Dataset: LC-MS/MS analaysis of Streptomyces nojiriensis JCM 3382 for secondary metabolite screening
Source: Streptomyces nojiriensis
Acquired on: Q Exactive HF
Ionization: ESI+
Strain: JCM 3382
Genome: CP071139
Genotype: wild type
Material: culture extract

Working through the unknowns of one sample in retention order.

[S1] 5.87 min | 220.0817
<160.061, 1000> <C6H10NO4+>, <202.071, 640> <C8H12NO5+>, <198.001, 269>, <142.050, 152> <C6H8NO3+>, <203.144, 143>, <114.055, 123> <C5H8NO2+>, <145.102, 123>, <205.159, 106>, <201.128, 103>, <220.084, 103> <C8H14NO6+ precursor>
Annotation: C8H14NO6+; most likely C8H13NO6 as [M+H]+. No structure assigned.
Chance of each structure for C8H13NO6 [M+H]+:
  0.18 CC(=O)NC1C(=O)OC(CO)C(O)C1O
  0.82 other

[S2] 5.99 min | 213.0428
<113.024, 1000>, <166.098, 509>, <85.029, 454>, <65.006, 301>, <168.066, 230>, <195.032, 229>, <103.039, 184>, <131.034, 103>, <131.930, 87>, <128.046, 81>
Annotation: Losses from the precursor: H2O to 195.032. By mass alone: 103.039 C4H7O3+, 85.029 C4H5O2+.

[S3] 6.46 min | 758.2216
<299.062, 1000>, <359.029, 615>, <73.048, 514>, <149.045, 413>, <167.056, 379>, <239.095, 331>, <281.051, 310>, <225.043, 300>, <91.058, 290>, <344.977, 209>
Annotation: By mass alone: 149.045 C5H9O5+.

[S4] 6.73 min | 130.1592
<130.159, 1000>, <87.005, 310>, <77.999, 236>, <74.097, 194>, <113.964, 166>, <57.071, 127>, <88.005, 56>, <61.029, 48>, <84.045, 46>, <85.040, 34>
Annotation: Ion formula probably C8H20N+.

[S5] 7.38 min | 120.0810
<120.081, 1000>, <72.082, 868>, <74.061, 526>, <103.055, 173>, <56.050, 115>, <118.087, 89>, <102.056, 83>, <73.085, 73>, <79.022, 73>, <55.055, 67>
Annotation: Ion formula probably C8H10N+. This scan alone may not settle the call.

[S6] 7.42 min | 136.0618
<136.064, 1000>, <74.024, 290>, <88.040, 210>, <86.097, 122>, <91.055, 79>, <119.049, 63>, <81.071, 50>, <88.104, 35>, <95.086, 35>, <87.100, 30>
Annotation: Ion formula probably C5H6N5+. This spectrum alone may not be enough to confirm it.

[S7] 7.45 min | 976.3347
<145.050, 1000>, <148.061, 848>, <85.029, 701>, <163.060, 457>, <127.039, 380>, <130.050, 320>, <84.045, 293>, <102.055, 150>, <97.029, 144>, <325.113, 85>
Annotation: By mass alone: 148.061 C5H10NO4+, 145.050 C6H9O4+, 130.050 C5H8NO3+, 127.039 C6H7O3+, 102.055 C4H8NO2+, 97.029 C5H5O2+, 85.029 C4H5O2+, 84.045 C4H6NO+.

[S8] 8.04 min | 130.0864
<84.081, 1000> <C5H10N+>, <130.087, 601> <C6H12NO2+ precursor>, <84.045, 500> <C4H6NO+>, <70.066, 77> <C4H8N+>, <85.085, 44>
Annotation: [M+H]+ of C6H11NO2; best candidate, uncertain: Pipecolic acid, O=C(O)C1CCCCN1. Class: Carboxylic acids and derivatives.
Chance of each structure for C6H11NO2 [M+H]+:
  0.69 Pipecolic acid, O=C(O)C1CCCCN1
  0.31 other

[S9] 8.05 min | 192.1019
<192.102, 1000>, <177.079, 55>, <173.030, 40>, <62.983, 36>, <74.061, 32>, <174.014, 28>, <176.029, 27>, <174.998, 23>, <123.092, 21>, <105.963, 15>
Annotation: Ion formula probably C11H14NO2+.

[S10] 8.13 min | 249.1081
<120.066, 1000> <C4H10NO3+>, <74.061, 506> <C3H8NO+>, <102.055, 417> <C4H8NO2+>, <84.045, 274> <C4H6NO+>, <130.050, 238> <C5H8NO3+>, <134.033, 208>, <231.072, 169>, <186.076, 145> <C8H12NO4+>, <72.082, 135> <C4H10N+>, <231.098, 127> <C9H15N2O5+>
Annotation: [M+H]+ of C9H16N2O6; best candidate, uncertain: gamma-glutamylthreonine, CC(O)C(NC(=O)CCC(N)C(=O)O)C(=O)O. Class: Carboxylic acids and derivatives.
Chance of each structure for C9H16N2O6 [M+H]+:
  0.65 gamma-glutamylthreonine, CC(O)C(NC(=O)CCC(N)C(=O)O)C(=O)O
  0.35 other

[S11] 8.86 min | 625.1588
<419.116, 1000> <C15H24NaO12+>, <287.074, 296> <C10H16NaO8+>, <420.120, 168>, <115.087, 142>, <437.126, 135> <C15H26NaO13+>, <625.159, 75> <C22H34NaO19+ precursor>, <89.060, 45> <C4H9O2+>, <70.066, 35>
Annotation: C22H34NaO19+; most likely C22H34O19 as [M+Na]+. No structure assigned. Class: Organooxygen compounds.
Chance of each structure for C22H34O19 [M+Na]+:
  0.46 Ribocitrin, O=C(O)CCC(CC(=O)O)(OC1OC(CO)C(OC2OC(CO)C(O)C2OC2OC(CO)C(O)C2O)C1O)C(=O)O
  0.18 O=C(O)CCC(CC(=O)O)(OC1OC(CO)C(OC2OC(CO)C(O)C2O)C1OC1OC(CO)C(O)C1O)C(=O)O
  0.36 other

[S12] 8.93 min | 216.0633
<118.087, 1000> <C5H12NO2+>, <116.071, 928> <C5H10NO2+>, <158.081, 486>, <70.066, 481> <C4H8N+>, <99.092, 276>, <200.104, 230>, <72.082, 225> <C4H10N+>, <74.061, 225> <C3H8NO+>, <62.061, 193> <C2H8NO+>, <157.097, 192>
Annotation: Tentatively glycerol-3-phosphoethanolamine, NCCOP(=O)(O)OCC(O)CO or a related isomer (C5H14NO6P, [M+H]+).
Chance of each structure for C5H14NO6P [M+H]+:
  0.33 glycerol-3-phosphoethanolamine, NCCOP(=O)(O)OCC(O)CO
  0.67 other

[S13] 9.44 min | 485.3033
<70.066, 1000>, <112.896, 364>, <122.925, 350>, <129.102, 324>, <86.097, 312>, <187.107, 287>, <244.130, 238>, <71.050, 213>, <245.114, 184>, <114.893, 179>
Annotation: By mass alone: 86.097 C5H12N+.

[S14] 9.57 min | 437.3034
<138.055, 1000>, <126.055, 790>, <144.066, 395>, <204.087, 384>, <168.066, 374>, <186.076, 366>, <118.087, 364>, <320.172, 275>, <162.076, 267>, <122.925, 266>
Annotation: By mass alone: 168.066 C8H10NO3+, 144.066 C6H10NO3+, 138.055 C7H8NO2+, 126.055 C6H8NO2+, 118.087 C5H12NO2+.

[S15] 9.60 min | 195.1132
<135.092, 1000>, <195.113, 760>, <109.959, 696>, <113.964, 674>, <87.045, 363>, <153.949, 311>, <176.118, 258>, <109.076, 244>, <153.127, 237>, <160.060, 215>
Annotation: Losses from the precursor: C2H4O2 to 135.092. By mass alone: 135.092 C8H11N2+, 109.076 C6H9N2+, 87.045 C4H7O2+.

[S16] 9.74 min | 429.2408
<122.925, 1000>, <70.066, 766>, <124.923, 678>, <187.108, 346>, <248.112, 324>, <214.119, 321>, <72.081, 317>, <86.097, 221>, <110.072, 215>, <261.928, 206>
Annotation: By mass alone: 110.072 C5H8N3+, 86.097 C5H12N+.

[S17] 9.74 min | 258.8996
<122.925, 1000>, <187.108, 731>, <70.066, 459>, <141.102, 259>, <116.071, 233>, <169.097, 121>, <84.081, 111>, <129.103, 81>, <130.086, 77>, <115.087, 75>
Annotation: Not annotated.

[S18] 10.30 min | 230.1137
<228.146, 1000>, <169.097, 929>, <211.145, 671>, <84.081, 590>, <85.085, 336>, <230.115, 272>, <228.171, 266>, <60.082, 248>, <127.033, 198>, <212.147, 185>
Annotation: Ion formula probably C9H16N3O4+. This spectrum alone may not be enough to confirm it.

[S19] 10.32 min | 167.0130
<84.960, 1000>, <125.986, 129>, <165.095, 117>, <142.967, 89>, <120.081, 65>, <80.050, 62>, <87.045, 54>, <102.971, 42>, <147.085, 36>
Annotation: Reads as inorganic or metal-containing ion.

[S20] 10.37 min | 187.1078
<187.108, 1000> <C8H15N2O3+ precursor>, <72.082, 370> <C4H10N+>, <70.066, 363> <C4H8N+>, <171.150, 290>, <169.097, 239> <C8H13N2O2+>, <149.045, 149>, <109.076, 142> <C6H9N2+>, <115.954, 134>, <84.960, 129>, <121.966, 123>
Annotation: C8H15N2O3+; most likely C8H14N2O3 as [M+H]+. No structure assigned.

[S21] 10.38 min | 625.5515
<89.060, 1000>, <115.087, 748> <C5H11N2O+>, <133.086, 500>, <73.029, 468> <C3H5O2+>, <87.045, 284> <C4H7O2+>, <70.066, 275> <C4H8N+>, <102.068, 214>, <80.055, 190>, <177.112, 174>, <73.066, 140> <C4H9O+>
Annotation: Ion formula probably C37H73N2O5+. This spectrum alone may not be enough to confirm it.

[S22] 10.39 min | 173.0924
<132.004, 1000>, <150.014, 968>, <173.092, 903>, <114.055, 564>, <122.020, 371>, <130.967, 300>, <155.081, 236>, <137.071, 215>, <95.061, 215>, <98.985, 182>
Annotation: Losses from the precursor: H2O to 155.081, 2 H2O to 137.071. By mass alone: 155.081 C7H11N2O2+, 114.055 C5H8NO2+, 95.061 C5H7N2+.

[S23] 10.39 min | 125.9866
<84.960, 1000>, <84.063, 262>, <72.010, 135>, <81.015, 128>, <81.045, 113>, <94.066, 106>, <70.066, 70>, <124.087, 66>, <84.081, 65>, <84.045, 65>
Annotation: No confident match or formula.

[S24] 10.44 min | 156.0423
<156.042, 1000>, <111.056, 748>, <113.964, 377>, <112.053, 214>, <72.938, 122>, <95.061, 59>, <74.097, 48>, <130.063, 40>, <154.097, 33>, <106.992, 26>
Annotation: Ion formula probably C5H11KNO2+. Another ion of the same compound would help confirm this. Much of the strong signal is not assigned to this ion.

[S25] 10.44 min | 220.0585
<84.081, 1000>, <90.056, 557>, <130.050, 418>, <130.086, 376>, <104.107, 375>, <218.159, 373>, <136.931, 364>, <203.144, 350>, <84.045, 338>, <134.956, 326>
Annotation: By mass alone: 130.050 C5H8NO3+, 90.056 C3H8NO2+, 84.081 C5H10N+, 84.045 C4H6NO+.

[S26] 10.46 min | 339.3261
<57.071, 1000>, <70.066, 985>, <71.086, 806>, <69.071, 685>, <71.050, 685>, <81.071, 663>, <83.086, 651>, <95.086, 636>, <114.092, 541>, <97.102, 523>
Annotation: By mass alone: 114.092 C6H12NO+, 97.102 C7H13+, 95.086 C7H11+, 83.086 C6H11+, 81.071 C6H9+.

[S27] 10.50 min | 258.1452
<241.117, 1000>, <199.108, 801> <C9H15N2O3+>, <223.107, 724> <C11H15N2O3+>, <129.102, 634> <C6H13N2O+>, <84.081, 534> <C5H10N+>, <213.123, 495> <C10H17N2O3+>, <214.129, 448>, <115.087, 411> <C5H11N2O+>, <195.113, 349> <C10H15N2O2+>, <122.925, 229>
Annotation: The ion is C11H20N3O4+. Class: Carboxylic acids and derivatives.

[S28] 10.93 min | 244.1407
<104.107, 1000> <C5H14NO+>, <209.092, 253>, <226.119, 143>, <244.142, 135> <C9H18N5O3+ precursor>, <185.092, 134> <C8H13N2O3+>, <130.008, 133>, <167.082, 68> <C8H11N2O2+>, <242.159, 59>, <105.111, 52>, <148.019, 52>
Annotation: Ion formula probably C9H18N5O3+. This spectrum alone may not be enough to confirm it.

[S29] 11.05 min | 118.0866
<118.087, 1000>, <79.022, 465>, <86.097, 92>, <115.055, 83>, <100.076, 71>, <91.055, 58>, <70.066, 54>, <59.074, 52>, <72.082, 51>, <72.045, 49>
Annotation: Ion formula probably C5H12NO2+.

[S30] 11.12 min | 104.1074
<104.107, 1000> <C5H14NO+ precursor>, <60.082, 124> <C3H10N+>, <102.128, 120>, <74.097, 16> <C4H12N+>, <58.066, 16> <C3H8N+>
Annotation: Ion formula probably C5H14NO+.

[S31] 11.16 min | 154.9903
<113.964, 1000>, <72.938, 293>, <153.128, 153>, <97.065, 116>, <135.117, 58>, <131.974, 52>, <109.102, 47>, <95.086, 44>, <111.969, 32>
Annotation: Likely iron adduct ion: FeC4H7N2O+.

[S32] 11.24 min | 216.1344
<199.108, 1000> <C9H15N2O3+>, <216.134, 532> <C9H18N3O3+ precursor>, <122.019, 391>, <120.024, 131>, <125.071, 126> <C6H9N2O+>, <84.081, 115> <C5H10N+>, <133.927, 115>, <169.097, 104> <C8H13N2O2+>, <200.111, 91>, <129.070, 91>
Annotation: Ion formula probably C9H18N3O3+. This spectrum alone may not be enough to confirm it.

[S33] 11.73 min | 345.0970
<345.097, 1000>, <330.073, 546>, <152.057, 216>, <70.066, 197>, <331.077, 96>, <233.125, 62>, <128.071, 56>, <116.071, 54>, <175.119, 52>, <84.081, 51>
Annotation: By mass alone: 128.071 C6H10NO2+, 116.071 C5H10NO2+, 84.081 C5H10N+.

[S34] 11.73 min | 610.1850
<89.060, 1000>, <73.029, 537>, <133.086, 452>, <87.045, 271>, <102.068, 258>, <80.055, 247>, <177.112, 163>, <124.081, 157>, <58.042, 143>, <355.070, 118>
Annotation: By mass alone: 133.086 C6H13O3+, 89.060 C4H9O2+, 87.045 C4H7O2+.
